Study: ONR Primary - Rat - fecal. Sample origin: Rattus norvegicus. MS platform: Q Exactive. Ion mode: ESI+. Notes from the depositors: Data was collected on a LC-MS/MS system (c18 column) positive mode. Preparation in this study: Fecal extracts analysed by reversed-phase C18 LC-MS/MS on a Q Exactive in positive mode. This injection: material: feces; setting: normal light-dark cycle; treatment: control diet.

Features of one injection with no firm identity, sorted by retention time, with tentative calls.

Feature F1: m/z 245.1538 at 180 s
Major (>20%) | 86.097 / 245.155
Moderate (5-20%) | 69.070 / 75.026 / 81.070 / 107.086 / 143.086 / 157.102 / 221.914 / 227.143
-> Precursor loses H2O to 227.143. Fragments with one fitting formula: 157.102 C12H13+, 143.086 C11H11+, 107.086 C8H11+, 86.097 C5H12N+, 81.070 C6H9+, 69.070 C5H9+. No formula scored well. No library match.

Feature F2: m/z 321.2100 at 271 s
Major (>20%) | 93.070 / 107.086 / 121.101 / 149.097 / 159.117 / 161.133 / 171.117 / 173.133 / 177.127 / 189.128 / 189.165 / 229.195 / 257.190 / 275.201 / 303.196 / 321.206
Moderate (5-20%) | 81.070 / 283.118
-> Fragments with one fitting formula: 173.133 C13H17+, 171.117 C13H15+, 161.133 C12H17+, 159.117 C12H15+, 121.101 C9H13+, 107.086 C8H11+, 93.070 C7H9+, 81.070 C6H9+. No formula scored well. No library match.

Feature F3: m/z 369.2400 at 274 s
Major (>20%) | 95.086 [C7H11+] / 133.101 [C10H13+] / 143.085 [C11H11+] / 145.101 [C11H13+] / 147.117 [C11H15+] / 157.101 [C12H13+] / 159.117 [C12H15+] / 324.124 / 333.223 / 351.159 / 351.232 / 369.243 [C22H34NaO3+ precursor]
Moderate (5-20%) | 81.070 [C6H9+] / 131.086 [C10H11+] / 163.112 [C11H15O+] / 185.133 [C14H17+] / 195.117 [C15H15+] / 209.133
-> Ion formula probably C22H34NaO3+.
